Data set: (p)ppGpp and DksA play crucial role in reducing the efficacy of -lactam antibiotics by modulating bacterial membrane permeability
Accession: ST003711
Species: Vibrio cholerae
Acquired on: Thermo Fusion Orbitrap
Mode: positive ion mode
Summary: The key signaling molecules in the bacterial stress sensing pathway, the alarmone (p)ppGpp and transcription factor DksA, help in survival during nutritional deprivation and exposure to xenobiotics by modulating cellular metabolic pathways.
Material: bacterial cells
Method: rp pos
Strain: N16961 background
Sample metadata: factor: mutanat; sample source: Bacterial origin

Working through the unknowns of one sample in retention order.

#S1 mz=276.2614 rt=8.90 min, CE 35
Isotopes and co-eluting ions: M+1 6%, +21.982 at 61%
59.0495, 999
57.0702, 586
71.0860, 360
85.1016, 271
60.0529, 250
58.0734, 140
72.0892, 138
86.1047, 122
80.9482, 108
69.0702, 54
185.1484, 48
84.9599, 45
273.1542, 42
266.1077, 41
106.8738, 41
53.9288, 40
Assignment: Likely formula C16H34O3 ([M+H]+, ion C16H35O3+). What was isolated is the M+1 isotope of that ion. (p = 0.92)

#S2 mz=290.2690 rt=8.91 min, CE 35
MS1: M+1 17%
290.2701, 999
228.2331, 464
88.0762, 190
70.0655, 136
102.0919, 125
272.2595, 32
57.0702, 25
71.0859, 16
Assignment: Tentatively 2-[decyl-[2-(2-hydroxyethoxy)ethyl]amino]ethanol, CCCCCCCCCCN(CCO)CCOCCO or a related isomer (C16H35NO3, [M+H]+). Class: Organonitrogen compounds. (p = 0.69).
Ranked candidates for C16H35NO3 [M+H]+: 69% 2-[decyl-[2-(2-hydroxyethoxy)ethyl]amino]ethanol, CCCCCCCCCCN(CCO)CCOCCO; 31% none of these

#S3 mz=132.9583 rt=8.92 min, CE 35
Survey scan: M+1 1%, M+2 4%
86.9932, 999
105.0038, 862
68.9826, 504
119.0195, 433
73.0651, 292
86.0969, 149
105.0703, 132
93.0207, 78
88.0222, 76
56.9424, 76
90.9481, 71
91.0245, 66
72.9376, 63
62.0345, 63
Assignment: Not annotated.

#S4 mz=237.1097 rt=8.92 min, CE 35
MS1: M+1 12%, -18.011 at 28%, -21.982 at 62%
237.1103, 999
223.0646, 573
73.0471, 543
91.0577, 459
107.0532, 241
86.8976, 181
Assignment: Reads as siloxane background ion. (p = 0.95)

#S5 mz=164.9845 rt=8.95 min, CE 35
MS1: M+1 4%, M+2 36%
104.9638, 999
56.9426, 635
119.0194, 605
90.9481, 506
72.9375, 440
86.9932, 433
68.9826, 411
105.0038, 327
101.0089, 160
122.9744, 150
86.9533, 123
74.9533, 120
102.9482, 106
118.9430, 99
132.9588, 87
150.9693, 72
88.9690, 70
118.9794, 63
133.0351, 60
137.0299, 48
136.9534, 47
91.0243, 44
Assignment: Reads as inorganic or metal-containing ion. (p = 0.80)

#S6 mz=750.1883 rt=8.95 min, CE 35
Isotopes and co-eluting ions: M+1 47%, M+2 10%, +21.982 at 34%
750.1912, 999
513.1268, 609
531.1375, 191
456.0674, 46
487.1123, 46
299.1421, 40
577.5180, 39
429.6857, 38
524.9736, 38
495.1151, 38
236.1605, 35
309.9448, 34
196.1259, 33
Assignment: Not annotated.

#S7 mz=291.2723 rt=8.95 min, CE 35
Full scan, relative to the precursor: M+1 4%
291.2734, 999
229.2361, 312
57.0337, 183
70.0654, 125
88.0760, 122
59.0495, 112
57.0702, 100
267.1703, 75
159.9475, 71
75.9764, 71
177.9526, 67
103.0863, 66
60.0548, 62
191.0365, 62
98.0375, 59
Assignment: Tentative composition C16H36NO3+. What was isolated is the M+1 isotope of that ion.

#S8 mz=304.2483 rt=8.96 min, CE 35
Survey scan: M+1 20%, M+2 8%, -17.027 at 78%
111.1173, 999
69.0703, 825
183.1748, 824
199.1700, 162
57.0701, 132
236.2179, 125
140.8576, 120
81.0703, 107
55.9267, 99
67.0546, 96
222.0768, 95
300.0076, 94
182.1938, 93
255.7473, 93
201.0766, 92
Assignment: Likely 2,2,4-Trimethyl-1,3-pentadienol diisobutyrate, CC(C)C(=O)OCC(C)(C)C(OC(=O)C(C)C)C(C)C (C16H30O4, [M+NH4]+). Class: Carboxylic acids and derivatives. (p = 0.79).
Ranked candidates for C16H30O4 [M+NH4]+: 79% 2,2,4-Trimethyl-1,3-pentadienol diisobutyrate, CC(C)C(=O)OCC(C)(C)C(OC(=O)C(C)C)C(C)C; 3% 2,4,4-trimethylpentane-1,3-diyl bis(2-methylpropanoate), CC(C)C(=O)OCC(C)C(OC(=O)C(C)C)C(C)(C)C; 18% none of these

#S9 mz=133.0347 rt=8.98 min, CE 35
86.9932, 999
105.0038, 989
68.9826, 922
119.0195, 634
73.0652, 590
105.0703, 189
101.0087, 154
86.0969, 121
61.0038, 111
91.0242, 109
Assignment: Reads as magnesium adduct ion (MgC3H9O4+). (p = 0.97) The spectrum may be mixed.

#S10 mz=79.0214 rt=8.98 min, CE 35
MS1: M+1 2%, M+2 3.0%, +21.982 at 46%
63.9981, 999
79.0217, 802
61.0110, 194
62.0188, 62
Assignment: Dimethyl sulfoxide, C[S+](C)[O-]; C2H6OS, [M+H]+. No standard was run. (p = 0.90).
Ranked candidates for C2H6OS [M+H]+: 90% Dimethyl sulfoxide, C[S+](C)[O-]; 10% none of these

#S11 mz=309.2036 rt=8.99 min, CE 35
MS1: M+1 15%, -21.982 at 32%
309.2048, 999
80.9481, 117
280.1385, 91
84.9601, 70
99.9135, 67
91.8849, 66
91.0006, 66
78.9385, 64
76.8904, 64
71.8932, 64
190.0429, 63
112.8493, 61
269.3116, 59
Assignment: Tentative composition C16H30NaO4+. A better scan would help confirm this.

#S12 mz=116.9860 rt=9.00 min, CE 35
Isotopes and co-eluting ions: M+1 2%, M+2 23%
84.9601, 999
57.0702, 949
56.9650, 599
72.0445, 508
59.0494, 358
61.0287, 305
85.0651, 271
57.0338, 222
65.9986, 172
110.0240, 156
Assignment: Reads as inorganic or metal-containing ion. A better scan would help confirm this. (p = 0.78)

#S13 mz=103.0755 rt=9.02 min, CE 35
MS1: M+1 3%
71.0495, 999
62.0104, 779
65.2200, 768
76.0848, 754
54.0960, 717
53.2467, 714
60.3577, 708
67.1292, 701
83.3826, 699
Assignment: Likely formula C5H10O2 ([M+H]+, ion C5H11O2+). Much of the strong signal is not assigned to this ion.

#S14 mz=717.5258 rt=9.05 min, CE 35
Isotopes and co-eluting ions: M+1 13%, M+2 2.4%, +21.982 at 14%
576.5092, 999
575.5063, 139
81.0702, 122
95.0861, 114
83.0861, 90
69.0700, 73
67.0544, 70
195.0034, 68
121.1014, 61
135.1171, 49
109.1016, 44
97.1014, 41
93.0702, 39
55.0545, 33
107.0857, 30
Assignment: Composition C39H75NO8P+; not identified further. What was isolated is the M+1 isotope of that ion.

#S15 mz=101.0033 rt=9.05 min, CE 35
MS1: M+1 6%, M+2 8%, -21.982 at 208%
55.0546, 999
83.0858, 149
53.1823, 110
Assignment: Composition C2H6NaOS+; not identified further. This ion alone may not settle the call. Much of the strong signal is not assigned to this ion.
